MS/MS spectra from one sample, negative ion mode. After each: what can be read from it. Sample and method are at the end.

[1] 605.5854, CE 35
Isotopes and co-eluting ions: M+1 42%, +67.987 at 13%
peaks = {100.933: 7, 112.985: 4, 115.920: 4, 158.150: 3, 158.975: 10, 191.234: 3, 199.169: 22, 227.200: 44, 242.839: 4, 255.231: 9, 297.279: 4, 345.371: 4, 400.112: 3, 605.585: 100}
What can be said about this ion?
Tentative formulas, best first: C40H77O3- 0.44. Eluted at 9.8 min.

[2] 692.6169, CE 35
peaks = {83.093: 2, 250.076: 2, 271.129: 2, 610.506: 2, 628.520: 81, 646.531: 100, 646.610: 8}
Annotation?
Composition C43H82NO5-; not identified further. Much of the strong signal is not assigned to this ion. The spectrum may be mixed. Eluted at 9.8 min.

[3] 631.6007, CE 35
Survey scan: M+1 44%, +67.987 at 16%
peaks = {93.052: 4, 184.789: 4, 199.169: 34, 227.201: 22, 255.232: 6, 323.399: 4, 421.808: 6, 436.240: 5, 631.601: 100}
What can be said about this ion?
Tentative formulas, best first: C42H79O3- 0.60; C37H79N2O5- 0.09. Top candidate: [M-H]- of C42H80O3. If C42H79O3-: fragments: 255.232 C16H31O2-, 227.201 C14H27O2-, 199.169 C12H23O2-. Eluted at 9.7 min.

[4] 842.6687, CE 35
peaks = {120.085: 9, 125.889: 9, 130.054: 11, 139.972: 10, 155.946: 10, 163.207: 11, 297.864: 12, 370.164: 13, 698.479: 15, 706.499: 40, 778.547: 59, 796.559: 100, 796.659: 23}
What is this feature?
Composition C48H92NO10-; not identified further. Much of the strong signal is not assigned to this ion. The spectrum may be mixed. Eluted at 9.6 min.

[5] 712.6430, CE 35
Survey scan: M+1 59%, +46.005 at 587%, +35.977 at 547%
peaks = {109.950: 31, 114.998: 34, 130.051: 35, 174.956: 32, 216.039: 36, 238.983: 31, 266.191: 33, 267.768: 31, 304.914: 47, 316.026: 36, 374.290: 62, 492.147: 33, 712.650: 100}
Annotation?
Best ion formula, uncertain: C43H86NO6-. This scan alone may not settle the call. Much of the strong signal is not assigned to this ion. Eluted at 9.7 min.

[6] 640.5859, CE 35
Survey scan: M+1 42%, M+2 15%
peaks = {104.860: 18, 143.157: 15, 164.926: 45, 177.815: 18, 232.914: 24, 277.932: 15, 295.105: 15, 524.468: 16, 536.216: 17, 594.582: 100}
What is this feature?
Best ion formula, uncertain: C39H78NO5-. Much of the strong signal is not assigned to this ion. Eluted at 9.6 min.

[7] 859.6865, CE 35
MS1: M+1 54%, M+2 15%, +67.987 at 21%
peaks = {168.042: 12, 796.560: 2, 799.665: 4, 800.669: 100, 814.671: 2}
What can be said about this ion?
Likely the lipid SM 42:1;O2 (C47H95N2O6P, [M+HCOO]-). Estimated probability 0.71. Eluted at 9.6 min.
Peaks: 168.042 C4H11NO4P- | 799.665 C46H92N2O6P- (loss of C2H4O2)

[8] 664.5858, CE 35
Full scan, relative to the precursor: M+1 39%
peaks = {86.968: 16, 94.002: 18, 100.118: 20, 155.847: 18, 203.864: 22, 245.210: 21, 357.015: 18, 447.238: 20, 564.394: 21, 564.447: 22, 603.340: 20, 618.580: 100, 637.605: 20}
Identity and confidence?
Best ion formula, uncertain: C41H78NO5-. Much of the strong signal is not assigned to this ion. Eluted at 9.7 min.

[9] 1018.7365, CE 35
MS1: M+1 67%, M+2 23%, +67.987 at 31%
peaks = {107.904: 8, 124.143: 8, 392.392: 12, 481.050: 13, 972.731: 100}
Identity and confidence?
Best ion formula, uncertain: C55H104NO15-. Estimated probability 0.72. Eluted at 9.6 min.
Peaks: 392.392 C26H50NO- | 972.731 C54H102NO13- (loss of CH2O2)

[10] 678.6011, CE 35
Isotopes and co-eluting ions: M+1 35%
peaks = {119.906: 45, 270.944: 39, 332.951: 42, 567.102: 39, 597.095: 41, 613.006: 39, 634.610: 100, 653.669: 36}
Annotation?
Reads as inorganic or metal-containing ion. Estimated probability 0.65. Eluted at 9.8 min.

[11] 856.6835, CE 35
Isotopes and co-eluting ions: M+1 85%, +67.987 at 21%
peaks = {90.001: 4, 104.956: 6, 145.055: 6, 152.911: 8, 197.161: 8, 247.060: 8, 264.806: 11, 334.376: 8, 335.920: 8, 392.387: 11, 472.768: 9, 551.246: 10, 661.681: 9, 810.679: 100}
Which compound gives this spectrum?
Best ion formula, uncertain: C49H94NO10-. Estimated probability 0.74. Eluted at 9.8 min.
Peaks: 247.060 C13H11O5- | 392.387 C26H50NO- | 661.681 C45H89O2- | 810.679 C48H92NO8- (loss of CH2O2)

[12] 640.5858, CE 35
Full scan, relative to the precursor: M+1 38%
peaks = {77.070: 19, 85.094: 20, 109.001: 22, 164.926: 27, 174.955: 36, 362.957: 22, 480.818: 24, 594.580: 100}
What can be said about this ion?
Best ion formula, uncertain: C39H78NO5-. Much of the strong signal is not assigned to this ion. Eluted at 9.7 min.

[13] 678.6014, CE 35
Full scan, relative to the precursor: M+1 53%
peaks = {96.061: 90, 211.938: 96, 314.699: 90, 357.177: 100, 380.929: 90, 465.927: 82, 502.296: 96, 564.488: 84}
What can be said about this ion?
Composition C42H80NO5-; not identified further. This scan alone may not settle the call. Much of the strong signal is not assigned to this ion. Eluted at 9.7 min.

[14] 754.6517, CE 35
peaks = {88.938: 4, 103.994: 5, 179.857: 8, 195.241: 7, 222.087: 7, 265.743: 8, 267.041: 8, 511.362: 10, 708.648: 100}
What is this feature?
Best ion formula, uncertain: C45H88NO7-. Estimated probability 0.75. The spectrum may be mixed. Eluted at 9.8 min.
Peaks: 708.648 C44H86NO5- (loss of CH2O2)

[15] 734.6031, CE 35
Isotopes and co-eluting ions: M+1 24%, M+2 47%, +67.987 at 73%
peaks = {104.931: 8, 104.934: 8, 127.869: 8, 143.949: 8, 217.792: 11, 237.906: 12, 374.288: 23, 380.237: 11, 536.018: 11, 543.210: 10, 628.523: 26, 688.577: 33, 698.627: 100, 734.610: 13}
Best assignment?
Tentatively the lipid Cer 42:0;O5 (C42H85NO6, [M+Cl]-). This scan alone may not settle the call. Estimated probability 0.67. Eluted at 9.5 min.
Peaks: 374.288 C20H40NO5- | 698.627 C42H84NO6- (loss of HCl) | 734.610 C42H85ClNO6- precursor

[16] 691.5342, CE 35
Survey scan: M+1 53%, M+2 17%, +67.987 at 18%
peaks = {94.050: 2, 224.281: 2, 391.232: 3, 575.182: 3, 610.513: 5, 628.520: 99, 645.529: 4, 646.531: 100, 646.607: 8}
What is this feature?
Tentative formulas, best first: C39H71N4O6- 0.11. Eluted at 9.8 min.

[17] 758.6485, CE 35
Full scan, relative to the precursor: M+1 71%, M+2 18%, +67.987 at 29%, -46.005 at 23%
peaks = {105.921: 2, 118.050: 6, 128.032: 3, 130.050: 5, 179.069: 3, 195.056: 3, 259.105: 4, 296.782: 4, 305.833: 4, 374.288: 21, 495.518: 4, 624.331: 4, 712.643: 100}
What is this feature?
Best ion formula, uncertain: C44H88NO8-. Class: Sphingolipids. Estimated probability 0.78. Eluted at 9.8 min.
Peaks: 118.050 C4H8NO3- | 130.050 C5H8NO3- | 374.288 C20H40NO5- | 712.643 C43H86NO6- (loss of CH2O2)

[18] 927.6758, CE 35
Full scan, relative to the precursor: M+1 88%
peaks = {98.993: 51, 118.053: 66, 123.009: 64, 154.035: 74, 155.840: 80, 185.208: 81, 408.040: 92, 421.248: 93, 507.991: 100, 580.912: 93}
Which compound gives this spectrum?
Best ion formula, uncertain: C49H97N2NaO10P-. This ion alone may not settle the call. Eluted at 9.8 min.

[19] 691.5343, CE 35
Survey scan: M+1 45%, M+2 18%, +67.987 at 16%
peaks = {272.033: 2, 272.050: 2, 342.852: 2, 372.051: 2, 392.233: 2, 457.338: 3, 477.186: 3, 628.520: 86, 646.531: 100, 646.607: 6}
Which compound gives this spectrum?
Tentative formulas, best first: C37H76N2O7P- 0.08. Eluted at 9.7 min.

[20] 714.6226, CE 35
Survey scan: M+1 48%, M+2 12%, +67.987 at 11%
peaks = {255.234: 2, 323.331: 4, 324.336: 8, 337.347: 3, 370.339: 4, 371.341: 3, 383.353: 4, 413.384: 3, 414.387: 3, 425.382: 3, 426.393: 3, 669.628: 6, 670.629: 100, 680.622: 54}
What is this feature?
Tentatively the lipid Cer 40:0;O4 (C40H81NO5, [M+CH3COO]-). Estimated probability 0.57. Eluted at 9.6 min.
Peaks: 323.331 C22H43O- | 670.629 C41H84NO5- (loss of CO2)

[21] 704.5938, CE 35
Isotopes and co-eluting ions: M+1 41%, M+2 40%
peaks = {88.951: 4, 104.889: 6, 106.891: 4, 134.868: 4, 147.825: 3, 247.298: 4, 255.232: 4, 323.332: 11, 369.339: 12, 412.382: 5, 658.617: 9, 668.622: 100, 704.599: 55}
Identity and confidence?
Likely the lipid Cer 41:0;O4 (C41H83NO5, [M+Cl]-). Estimated probability 0.72. Eluted at 9.7 min.
Peaks: 323.332 C22H43O- | 668.622 C41H82NO5- (loss of HCl) | 704.599 C41H83ClNO5- precursor

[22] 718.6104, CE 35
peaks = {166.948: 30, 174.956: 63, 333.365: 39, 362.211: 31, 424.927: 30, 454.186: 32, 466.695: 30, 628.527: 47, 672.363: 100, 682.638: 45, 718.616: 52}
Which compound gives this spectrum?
Composition C42H85ClNO5-; not identified further. This scan alone may not settle the call. Much of the strong signal is not assigned to this ion. The spectrum may be mixed. Eluted at 9.8 min.

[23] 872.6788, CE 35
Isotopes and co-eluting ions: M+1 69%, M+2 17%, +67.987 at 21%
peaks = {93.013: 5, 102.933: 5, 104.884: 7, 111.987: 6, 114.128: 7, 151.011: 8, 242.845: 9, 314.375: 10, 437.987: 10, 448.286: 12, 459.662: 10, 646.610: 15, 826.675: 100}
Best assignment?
Best ion formula, uncertain: C49H94NO11-. Estimated probability 0.53. Eluted at 9.7 min.
Peaks: 114.128 C7H16N- | 646.610 C42H80NO3- | 826.675 C48H92NO9- (loss of CH2O2)

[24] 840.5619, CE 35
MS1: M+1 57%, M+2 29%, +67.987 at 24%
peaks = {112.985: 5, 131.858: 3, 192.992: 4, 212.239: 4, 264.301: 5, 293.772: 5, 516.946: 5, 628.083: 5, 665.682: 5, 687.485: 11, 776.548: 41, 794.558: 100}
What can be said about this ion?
Neutral losses: CH2O2 to 794.558, CH2O2 + H2O to 776.548. Eluted at 9.8 min.

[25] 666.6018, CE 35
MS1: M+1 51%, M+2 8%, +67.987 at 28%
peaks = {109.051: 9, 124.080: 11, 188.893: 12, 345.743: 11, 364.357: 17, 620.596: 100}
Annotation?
Best ion formula, uncertain: C41H80NO5-. Estimated probability 0.85. Eluted at 9.8 min.
Peaks: 109.051 C3H9O4- | 364.357 C24H46NO- | 620.596 C40H78NO3- (loss of CH2O2)

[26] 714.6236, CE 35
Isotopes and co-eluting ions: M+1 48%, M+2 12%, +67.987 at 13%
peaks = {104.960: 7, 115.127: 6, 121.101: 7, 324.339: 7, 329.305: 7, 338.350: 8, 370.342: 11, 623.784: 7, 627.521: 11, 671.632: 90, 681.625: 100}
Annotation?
Best ion formula, uncertain: C42H84NO7-. This ion alone may not settle the call. Eluted at 9.6 min.

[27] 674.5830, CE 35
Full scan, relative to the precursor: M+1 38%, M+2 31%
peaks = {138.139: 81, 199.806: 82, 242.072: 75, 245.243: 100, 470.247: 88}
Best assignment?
Best ion formula, uncertain: C40H81ClNO4-. This ion alone may not settle the call. Much of the strong signal is not assigned to this ion. Eluted at 9.6 min.

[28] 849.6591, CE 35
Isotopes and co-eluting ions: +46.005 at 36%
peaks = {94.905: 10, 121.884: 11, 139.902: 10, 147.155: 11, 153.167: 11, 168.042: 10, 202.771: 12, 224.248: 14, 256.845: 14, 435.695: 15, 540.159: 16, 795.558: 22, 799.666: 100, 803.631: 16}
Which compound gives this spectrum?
Best ion formula, uncertain: C47H95ClN2O6P-. This scan alone may not settle the call. Much of the strong signal is not assigned to this ion. Eluted at 9.7 min.

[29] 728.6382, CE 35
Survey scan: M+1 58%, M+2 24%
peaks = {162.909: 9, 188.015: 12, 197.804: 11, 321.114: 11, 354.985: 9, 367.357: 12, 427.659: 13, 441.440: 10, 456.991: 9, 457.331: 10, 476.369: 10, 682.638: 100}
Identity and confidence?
Likely the lipid Cer 42:0;O4 (C42H85NO5, [M+HCOO]-). Estimated probability 0.74. Eluted at 9.8 min.
Peaks: 367.357 C24H47O2- | 682.638 C42H84NO5- (loss of CH2O2)

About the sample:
Sample origin: Homo sapiens
Acquired on: Obitrap ID-X Tribrid
This injection: decomposition stage: Skeletonised; material: tibial bone; method: HILIC, negative ESI, metabolomics; clinical group: deceased body donor; time: 219 days post-mortem
Title: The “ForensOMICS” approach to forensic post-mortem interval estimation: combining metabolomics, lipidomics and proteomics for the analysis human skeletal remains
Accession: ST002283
